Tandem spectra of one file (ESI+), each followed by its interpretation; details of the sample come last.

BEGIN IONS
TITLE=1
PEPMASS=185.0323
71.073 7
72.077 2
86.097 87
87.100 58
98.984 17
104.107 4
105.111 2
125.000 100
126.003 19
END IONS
Ion formula probably C5H10KN2O3+. This ion alone may not settle the call. RT 65 s.

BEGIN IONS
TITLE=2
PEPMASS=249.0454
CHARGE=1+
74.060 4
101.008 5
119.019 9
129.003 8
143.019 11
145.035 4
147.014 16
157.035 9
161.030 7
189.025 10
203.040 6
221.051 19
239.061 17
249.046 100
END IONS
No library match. No formula scored well. Mass differences fit CO to 221.051, CH2O2 to 203.040, C2H4O2 to 189.025. RT 66 s.

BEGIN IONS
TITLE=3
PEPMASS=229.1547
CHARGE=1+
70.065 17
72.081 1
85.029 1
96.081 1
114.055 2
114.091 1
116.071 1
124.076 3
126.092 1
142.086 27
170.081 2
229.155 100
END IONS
[M]+ of C11H21N2O3; best candidate, uncertain: Tmap, CC(C(=O)N1CCCC1C(=O)[O-])[N+](C)(C)C. RT 74 s.
Peak formulas, by exact mass: m/z 229.155 precursor; m/z 170.081 C8H12NO3+; m/z 142.086 C7H12NO2+; m/z 124.076 C7H10NO+; m/z 114.091 C6H12NO+; m/z 114.055 C5H8NO2+; m/z 70.065 C4H8N+
Possible structures for C11H20N2O3 [M]+ (probability): Tmap, CC(C(=O)N1CCCC1C(=O)[O-])[N+](C)(C)C 0.69; something else 0.31

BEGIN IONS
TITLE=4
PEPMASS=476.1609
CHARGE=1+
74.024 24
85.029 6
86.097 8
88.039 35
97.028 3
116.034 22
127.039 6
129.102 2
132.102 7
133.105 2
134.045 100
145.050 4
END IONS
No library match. No formula scored well. By mass alone: 132.102 C6H14NO2+, 127.039 C6H7O3+, 116.034 C4H6NO3+, 88.039 C3H6NO2+, 86.097 C5H12N+, 85.029 C4H5O2+, 74.024 C2H4NO2+. RT 74 s.

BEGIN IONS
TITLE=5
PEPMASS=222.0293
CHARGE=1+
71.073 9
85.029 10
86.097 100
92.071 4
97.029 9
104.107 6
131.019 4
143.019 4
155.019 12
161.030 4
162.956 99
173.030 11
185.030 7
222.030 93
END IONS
[M+K]+ of C5H14NO4P, probably Phosphocholine, C[N+](C)(C)CCOP(=O)([O-])O. A better scan would help confirm this. RT 66 s.
Peak formulas, by exact mass: m/z 222.030 precursor; m/z 162.956 C2H5KO4P+; m/z 104.107 C5H14NO+ choline; m/z 86.097 C5H12N+
Possible structures for C5H14NO4P [M+K]+ (probability): Phosphocholine, C[N+](C)(C)CCOP(=O)([O-])O 0.86; something else 0.14

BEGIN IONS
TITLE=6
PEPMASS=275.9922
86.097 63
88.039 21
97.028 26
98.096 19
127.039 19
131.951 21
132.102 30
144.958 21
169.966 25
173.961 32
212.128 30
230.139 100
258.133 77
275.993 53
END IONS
Reads as inorganic or metal-containing ion. A better scan would help confirm this. RT 77 s.

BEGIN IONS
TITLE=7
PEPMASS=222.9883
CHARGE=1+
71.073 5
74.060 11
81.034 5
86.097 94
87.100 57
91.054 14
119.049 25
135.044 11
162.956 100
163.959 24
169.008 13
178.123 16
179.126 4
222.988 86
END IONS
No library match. No formula scored well. RT 65 s.

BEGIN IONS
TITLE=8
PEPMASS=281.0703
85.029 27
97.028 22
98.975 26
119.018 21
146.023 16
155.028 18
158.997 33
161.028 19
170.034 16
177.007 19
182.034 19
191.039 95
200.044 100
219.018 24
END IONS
Likely calcium adduct ion: CaC12H17O5+. RT 71 s.

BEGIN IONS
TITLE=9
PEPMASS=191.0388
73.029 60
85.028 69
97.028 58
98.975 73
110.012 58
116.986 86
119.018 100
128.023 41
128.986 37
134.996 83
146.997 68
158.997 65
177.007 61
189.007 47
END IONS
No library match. No formula scored well. By mass alone: 97.028 C5H5O2+, 85.028 C4H5O2+, 73.029 C3H5O2+. RT 82 s.

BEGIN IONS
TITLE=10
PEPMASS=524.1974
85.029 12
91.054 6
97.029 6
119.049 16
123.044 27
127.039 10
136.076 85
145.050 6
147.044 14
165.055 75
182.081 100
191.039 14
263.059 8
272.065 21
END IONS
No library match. No formula scored well. By mass alone: 136.076 C8H10NO+, 127.039 C6H7O3+, 123.044 C7H7O2+, 97.029 C5H5O2+, 91.054 C7H7+, 85.029 C4H5O2+. RT 76 s.

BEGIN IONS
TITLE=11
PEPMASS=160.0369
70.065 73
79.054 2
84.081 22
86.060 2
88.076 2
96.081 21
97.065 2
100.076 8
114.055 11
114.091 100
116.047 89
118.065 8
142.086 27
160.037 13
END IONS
Composition C7H7NNaO2+; not identified further. A better scan would help confirm this. Much of the strong signal is not assigned to this ion. RT 72 s.

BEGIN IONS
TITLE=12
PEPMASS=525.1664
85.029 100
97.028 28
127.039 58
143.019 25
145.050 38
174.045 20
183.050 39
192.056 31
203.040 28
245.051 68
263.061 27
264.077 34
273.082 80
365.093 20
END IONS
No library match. Ranked ion formulas (unconfirmed): C25H30N2NaO7S+ 0.16. By mass alone: 145.050 C6H9O4+, 127.039 C6H7O3+, 97.028 C5H5O2+, 85.029 C4H5O2+. RT 77 s.

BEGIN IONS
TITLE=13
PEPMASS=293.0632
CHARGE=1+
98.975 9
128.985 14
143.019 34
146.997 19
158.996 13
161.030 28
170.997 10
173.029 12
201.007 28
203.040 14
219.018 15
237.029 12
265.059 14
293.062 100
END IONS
Ion formula probably C12H14NaO7+. This ion alone may not settle the call. Much of the strong signal is not assigned to this ion. RT 81 s.

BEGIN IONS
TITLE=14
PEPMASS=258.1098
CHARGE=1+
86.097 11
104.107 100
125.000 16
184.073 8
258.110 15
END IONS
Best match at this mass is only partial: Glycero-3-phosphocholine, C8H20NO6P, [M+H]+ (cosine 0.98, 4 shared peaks). Ranked ion formulas (unconfirmed): C8H21NO6P+ 0.67; C10H21KNO4+ 0.16; C13H17NNaO3+ 0.09. If C8H21NO6P+: fragment formulas: 184.073 C5H15NO4P+, 125.000 C2H6O4P+, 104.107 C5H14NO+, 86.097 C5H12N+. RT 86 s.

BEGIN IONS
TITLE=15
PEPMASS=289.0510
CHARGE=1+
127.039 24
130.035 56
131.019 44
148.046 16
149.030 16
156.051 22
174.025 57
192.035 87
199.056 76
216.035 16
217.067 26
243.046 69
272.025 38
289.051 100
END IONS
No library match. No formula scored well. Mass differences fit NH3 to 272.025, CH2O2 to 243.046. RT 87 s.

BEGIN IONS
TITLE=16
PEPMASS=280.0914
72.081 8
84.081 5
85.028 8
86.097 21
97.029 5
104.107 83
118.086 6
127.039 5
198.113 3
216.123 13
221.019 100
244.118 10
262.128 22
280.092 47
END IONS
[M+Na]+ of C8H20NO6P; best candidate, uncertain: Glycero-3-phosphocholine, C[N+](C)(C)CCOP(=O)([O-])OCC(O)CO. RT 80 s.
Peak formulas, by exact mass: m/z 280.092 precursor; m/z 221.019 C5H11NaO6P+; m/z 127.039 C6H7O3+; m/z 118.086 C5H12NO2+; m/z 104.107 C5H14NO+; m/z 97.029 C5H5O2+; m/z 86.097 C5H12N+; m/z 85.028 C4H5O2+; m/z 84.081 C5H10N+; m/z 72.081 C4H10N+
Possible structures for C8H20NO6P [M+Na]+ (probability): Glycero-3-phosphocholine, C[N+](C)(C)CCOP(=O)([O-])OCC(O)CO 0.65; beta-glycerylphosphocholine, C[N+](C)(C)CCOP(=O)([O-])OC(CO)CO 0.08; something else 0.27

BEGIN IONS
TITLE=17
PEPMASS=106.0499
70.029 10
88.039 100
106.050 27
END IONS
[M+H]+ of C3H7NO3, probably SERINE, NC(CO)C(=O)O. Class: Carboxylic acids and derivatives. RT 64 s.
Peak formulas, by exact mass: m/z 106.050 precursor; m/z 88.039 C3H6NO2+; m/z 70.029 C3H4NO+
Possible structures for C3H7NO3 [M+H]+ (probability): SERINE, NC(CO)C(=O)O 0.75; something else 0.25

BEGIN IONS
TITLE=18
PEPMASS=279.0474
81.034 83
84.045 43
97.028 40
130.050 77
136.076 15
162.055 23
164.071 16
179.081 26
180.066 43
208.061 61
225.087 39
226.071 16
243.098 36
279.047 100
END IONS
Ion formula probably C11H12NaO7+. This ion alone may not settle the call. Much of the strong signal is not assigned to this ion. RT 69 s.

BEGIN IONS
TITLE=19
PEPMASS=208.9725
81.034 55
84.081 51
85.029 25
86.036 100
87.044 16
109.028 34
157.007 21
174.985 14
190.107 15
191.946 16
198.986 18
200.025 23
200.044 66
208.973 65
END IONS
Reads as inorganic or metal-containing ion. A better scan would help confirm this. RT 65 s.

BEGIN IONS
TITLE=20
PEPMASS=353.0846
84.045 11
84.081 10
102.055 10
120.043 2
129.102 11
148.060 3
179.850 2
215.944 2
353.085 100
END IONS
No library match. Ranked ion formulas (unconfirmed): C12H13N6O7+ 0.15. By mass alone: 129.102 C6H13N2O+, 102.055 C4H8NO2+, 84.081 C5H10N+, 84.045 C4H6NO+. RT 71 s.

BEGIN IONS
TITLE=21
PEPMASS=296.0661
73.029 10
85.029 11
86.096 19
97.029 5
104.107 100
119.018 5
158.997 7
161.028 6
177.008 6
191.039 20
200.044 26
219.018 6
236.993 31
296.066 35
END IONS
[M+K]+ of C8H20NO6P, probably Glycero-3-phosphocholine, C[N+](C)(C)CCOP(=O)([O-])OCC(O)CO. This ion alone may not settle the call. RT 83 s.
Peak formulas, by exact mass: m/z 296.066 precursor; m/z 236.993 C5H11KO6P+ from *CCOP(=O)([O-])OCC(O)CO; m/z 219.018 C6H13KO4P+; m/z 177.008 C4H11KO3P+; m/z 104.107 C5H14NO+ choline; m/z 97.029 C5H5O2+; m/z 86.096 C5H12N+; m/z 85.029 C4H5O2+; m/z 73.029 C3H5O2+

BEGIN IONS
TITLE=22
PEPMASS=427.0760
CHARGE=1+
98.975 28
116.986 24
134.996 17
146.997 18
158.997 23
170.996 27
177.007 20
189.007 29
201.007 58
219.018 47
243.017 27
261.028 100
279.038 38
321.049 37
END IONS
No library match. Ranked ion formulas (unconfirmed): C16H21NaO10P+ 0.32; C11H25O13P2+ 0.17; C12H19N4O11S+ 0.11. RT 81 s.

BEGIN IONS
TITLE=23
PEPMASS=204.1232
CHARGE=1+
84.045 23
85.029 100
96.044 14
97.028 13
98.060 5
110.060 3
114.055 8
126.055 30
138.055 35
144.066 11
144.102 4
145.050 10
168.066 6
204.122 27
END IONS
Tentatively Acetylcarnitine, CC(=O)OC(CC(=O)O)C[N+](C)(C)C or a related isomer (C9H18NO4, [M]+). RT 72 s.
Peak formulas, by exact mass: m/z 204.122 precursor; m/z 145.050 C6H9O4+; m/z 144.066 C6H10NO3+; m/z 138.055 C7H8NO2+; m/z 126.055 C6H8NO2+; m/z 114.055 C5H8NO2+; m/z 98.060 C5H8NO+; m/z 97.028 C5H5O2+; m/z 96.044 C5H6NO+; m/z 85.029 C4H5O2+; m/z 84.045 C4H6NO+
Possible structures for C9H18NO4 [M+H]+ (probability): Acetylcarnitine, CC(=O)OC(CC(=O)O)C[N+](C)(C)C 0.30; something else 0.70

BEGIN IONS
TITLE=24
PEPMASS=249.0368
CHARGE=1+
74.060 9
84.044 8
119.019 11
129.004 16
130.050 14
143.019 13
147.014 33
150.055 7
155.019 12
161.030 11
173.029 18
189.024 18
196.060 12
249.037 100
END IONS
Ion formula probably C10H10NaO6+. This ion alone may not settle the call. Much of the strong signal is not assigned to this ion. RT 69 s.

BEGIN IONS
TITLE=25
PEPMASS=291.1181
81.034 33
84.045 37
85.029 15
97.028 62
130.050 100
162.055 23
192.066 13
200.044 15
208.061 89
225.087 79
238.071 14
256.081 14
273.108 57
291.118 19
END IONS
C11H19N2O7+; most likely C11H18N2O7 as [M+H]+. No structure assigned. Class: Carboxylic acids and derivatives. RT 69 s.
Peak formulas, by exact mass: m/z 291.118 precursor; m/z 273.108 C11H17N2O6+; m/z 256.081 C11H14NO6+; m/z 238.071 C11H12NO5+; m/z 225.087 C10H13N2O4+; m/z 208.061 C10H10NO4+; m/z 192.066 C10H10NO3+; m/z 162.055 C9H8NO2+; m/z 130.050 C5H8NO3+; m/z 97.028 C5H5O2+; m/z 85.029 C4H5O2+; m/z 84.045 C4H6NO+; m/z 81.034 C5H5O+
Possible structures (probability): Chrysopine, NC(=O)CCC1NCC2(OCC(O)C(O)C2O)OC1=O as [M+H]+ 0.25; NC(=O)CCC(NCC(=O)C(O)C(O)C(O)CO)C(=O)O as [M+H-H2O]+ 0.21; something else 0.54

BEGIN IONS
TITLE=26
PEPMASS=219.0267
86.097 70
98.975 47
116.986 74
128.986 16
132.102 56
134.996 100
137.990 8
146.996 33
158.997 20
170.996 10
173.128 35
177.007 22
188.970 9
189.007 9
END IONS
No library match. No formula scored well. RT 82 s.

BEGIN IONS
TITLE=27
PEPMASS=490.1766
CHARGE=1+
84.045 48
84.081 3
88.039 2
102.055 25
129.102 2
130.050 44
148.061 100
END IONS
Likely magnesium adduct ion: MgC17H30N4O11+. RT 72 s.

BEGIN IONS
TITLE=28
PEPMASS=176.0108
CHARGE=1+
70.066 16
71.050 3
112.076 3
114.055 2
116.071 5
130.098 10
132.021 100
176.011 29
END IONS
Ion formula probably C7H7KNO2+. This ion alone may not settle the call. RT 71 s.
Peak formulas, by exact mass: m/z 176.011 precursor; m/z 132.021 C6H7KN+

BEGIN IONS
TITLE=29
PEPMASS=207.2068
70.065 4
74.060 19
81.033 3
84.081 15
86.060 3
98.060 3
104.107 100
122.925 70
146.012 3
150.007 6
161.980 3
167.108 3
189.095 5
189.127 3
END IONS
Ion formula probably C10H27N2O2+. RT 64 s.
Peak formulas, by exact mass: m/z 104.107 C5H14NO+; m/z 84.081 C5H10N+; m/z 74.060 C3H8NO+

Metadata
Source: Solanum lycopersicum
Instrument: Q Exactive
Preparation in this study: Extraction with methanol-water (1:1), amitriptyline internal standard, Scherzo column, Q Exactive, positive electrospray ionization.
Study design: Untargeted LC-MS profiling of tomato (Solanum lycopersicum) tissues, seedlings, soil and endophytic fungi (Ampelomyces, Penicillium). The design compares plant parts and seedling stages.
Material: Stem
Extract: methanol-water (1:1)
Method: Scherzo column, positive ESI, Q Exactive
Data set: Tomato Endophyte Positive Mode
Keywords: Tomato, Endophyte
Accession: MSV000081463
